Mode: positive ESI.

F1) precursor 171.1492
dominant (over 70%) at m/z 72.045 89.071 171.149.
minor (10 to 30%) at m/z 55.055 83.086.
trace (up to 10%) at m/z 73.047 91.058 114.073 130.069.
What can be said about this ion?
Ion C9H19N2O+, likely [M+H]+ of C9H18N2O; structure open. Confidence 0.89. Elutes at 16.0 min.
Fragment ions: m/z 171.149 C9H19N2O+ (precursor); m/z 89.071 C3H9N2O+ loss of C6H10; m/z 83.086 C6H11+ loss of C3H8N2O; m/z 72.045 C3H6NO+ loss of C6H13N; m/z 55.055 C4H7+
Chance of each structure for C9H18N2O [M+H]+: 3-Cyclohexyl-1,1-dimethylurea, CN(C)C(=O)NC1CCCCC1: 14%; not listed: 86%

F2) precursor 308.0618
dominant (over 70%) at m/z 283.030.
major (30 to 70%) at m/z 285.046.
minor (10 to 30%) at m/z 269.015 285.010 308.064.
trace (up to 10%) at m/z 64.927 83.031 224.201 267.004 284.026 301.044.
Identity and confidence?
Reads as metal adduct ion. Confidence 0.62. Elutes at 16.0 min.

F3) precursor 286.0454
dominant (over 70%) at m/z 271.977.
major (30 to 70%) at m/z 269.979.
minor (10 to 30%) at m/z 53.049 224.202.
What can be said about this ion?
Reads as inorganic or metal-containing ion. Confidence 0.80. Elutes at 16.0 min.

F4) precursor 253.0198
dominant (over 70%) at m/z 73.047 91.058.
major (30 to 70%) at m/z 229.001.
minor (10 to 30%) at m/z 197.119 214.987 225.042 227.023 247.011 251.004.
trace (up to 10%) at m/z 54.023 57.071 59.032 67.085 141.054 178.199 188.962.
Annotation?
Probably not a sample metabolite as such: iron adduct ion, FeC7H17O4S+. Confidence 0.92. Elutes at 16.0 min.

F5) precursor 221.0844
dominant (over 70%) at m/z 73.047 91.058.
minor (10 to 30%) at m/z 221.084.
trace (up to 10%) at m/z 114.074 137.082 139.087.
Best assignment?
Reads as metal adduct ion. Confidence 0.97. Elutes at 16.0 min.

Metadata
Source given for the study: environmental samples
Acquired on: Q Exactive HF
Preparation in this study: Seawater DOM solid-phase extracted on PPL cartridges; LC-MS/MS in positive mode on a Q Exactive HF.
This injection: setting: incubation experiment E3; method: LC-MS/MS positive mode, Q Exactive HF; extract: PPL solid-phase extraction; material: seawater dissolved organic matter
Study: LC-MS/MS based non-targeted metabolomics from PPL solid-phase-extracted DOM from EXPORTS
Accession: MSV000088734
